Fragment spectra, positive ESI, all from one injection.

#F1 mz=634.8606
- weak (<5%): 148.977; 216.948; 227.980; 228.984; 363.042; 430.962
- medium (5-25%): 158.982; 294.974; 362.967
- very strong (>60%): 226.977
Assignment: Reads as inorganic or metal-containing ion. A better scan would help confirm this. Retention 763 s.

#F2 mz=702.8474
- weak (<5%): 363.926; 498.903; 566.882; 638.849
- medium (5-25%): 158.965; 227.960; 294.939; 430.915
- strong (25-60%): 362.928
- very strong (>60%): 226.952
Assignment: Reads as salt cluster ion (C7H9N2O21Na9K+). Retention 788 s.

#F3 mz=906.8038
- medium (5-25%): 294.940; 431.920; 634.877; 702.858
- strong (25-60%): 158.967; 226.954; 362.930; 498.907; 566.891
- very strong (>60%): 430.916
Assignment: Reads as salt cluster ion (C10H15O27S2Na12+). Retention 767 s.

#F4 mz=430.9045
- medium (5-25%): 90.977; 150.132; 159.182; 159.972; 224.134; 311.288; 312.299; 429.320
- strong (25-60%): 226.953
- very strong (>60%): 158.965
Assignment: Reads as inorganic or metal-containing ion. Retention 750 s.

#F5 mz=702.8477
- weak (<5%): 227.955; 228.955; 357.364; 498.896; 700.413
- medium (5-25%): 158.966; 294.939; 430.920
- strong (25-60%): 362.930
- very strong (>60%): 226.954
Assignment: Reads as salt cluster ion (C7H9N2O21Na9K+). Retention 757 s.

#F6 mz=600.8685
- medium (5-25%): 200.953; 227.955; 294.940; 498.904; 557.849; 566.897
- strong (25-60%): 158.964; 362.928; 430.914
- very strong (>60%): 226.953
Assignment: Reads as inorganic or metal-containing ion. A better scan would help confirm this. Retention 785 s.

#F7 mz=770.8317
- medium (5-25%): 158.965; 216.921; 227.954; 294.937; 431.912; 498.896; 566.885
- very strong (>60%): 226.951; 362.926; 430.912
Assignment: Reads as salt cluster ion (C8H13O23S2Na10+). Retention 776 s.

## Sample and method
Source: Acropora yongei
Instrument: maXis
Method: C18 UPLC, positive ESI, maXis Q-TOF
Material: coral tissue extract
Extract: 70% methanol
Title: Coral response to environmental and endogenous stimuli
